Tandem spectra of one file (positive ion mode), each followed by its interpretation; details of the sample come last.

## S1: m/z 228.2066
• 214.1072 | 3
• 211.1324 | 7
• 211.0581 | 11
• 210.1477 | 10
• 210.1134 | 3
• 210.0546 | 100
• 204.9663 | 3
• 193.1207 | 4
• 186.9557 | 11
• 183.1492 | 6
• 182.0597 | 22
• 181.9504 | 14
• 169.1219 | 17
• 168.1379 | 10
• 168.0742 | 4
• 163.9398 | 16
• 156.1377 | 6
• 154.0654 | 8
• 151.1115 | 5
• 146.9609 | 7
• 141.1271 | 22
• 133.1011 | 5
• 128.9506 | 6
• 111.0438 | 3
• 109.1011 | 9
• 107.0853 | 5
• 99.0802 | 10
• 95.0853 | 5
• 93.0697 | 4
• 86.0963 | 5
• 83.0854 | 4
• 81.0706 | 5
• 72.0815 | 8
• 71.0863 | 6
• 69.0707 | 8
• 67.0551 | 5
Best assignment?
The ion is C12H26N3O+. A better scan would help confirm this. RT 3.7 min.

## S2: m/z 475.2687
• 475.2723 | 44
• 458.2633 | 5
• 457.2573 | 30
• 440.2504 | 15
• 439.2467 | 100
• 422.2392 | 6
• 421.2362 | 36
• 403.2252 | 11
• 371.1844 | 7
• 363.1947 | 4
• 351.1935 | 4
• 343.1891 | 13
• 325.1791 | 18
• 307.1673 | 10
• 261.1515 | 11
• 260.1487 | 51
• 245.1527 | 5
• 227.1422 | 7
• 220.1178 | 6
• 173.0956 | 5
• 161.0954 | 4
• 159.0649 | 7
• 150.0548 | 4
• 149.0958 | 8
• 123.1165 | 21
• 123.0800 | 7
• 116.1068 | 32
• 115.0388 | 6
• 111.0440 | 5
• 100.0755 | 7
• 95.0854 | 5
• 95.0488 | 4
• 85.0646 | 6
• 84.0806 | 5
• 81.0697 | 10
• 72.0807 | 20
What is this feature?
Mass differences fit H2O to 457.2573, 2 H2O to 439.2467, 3 H2O to 421.2362. Fragment formulas: 457.2573 C27H37O6+, 439.2467 C27H35O5+, 421.2362 C27H33O4+, 343.1891 C21H27O4+, 325.1791 C21H25O3+, 123.1165 C9H15+. Ion formula probably C27H39O7+. (p = 0.89). RT 3.7 min.

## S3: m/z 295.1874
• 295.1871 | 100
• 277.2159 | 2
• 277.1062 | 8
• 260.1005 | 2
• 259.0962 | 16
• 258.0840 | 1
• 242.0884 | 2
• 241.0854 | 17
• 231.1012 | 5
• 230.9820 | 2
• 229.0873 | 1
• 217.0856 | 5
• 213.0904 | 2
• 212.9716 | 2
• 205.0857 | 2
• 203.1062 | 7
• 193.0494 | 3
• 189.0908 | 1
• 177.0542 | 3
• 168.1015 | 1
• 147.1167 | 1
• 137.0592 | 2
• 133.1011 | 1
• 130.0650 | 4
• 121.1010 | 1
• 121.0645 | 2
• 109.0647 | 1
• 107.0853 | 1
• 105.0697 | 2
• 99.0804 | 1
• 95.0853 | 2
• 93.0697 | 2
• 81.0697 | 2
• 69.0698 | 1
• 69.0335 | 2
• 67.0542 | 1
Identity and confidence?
Low-mass fragments fit 130.0650 C9H8N+, 93.0697 C7H9+, 81.0697 C6H9+. Possible markers: 130.0650 (indole methylene). Formula: undetermined. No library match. RT 3.7 min.

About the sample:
Source: Alternaria
Acquired on: Q Exactive
Study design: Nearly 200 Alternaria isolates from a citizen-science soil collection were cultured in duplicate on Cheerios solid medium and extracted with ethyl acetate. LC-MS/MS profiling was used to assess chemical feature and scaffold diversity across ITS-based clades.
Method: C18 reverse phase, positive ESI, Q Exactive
Time: 3 weeks
Material: fungal culture extract
Extract: ethyl acetate
Data set: Chemical and Genetic Fungal Diversity
Tags: LCMS, ALTERNARIA
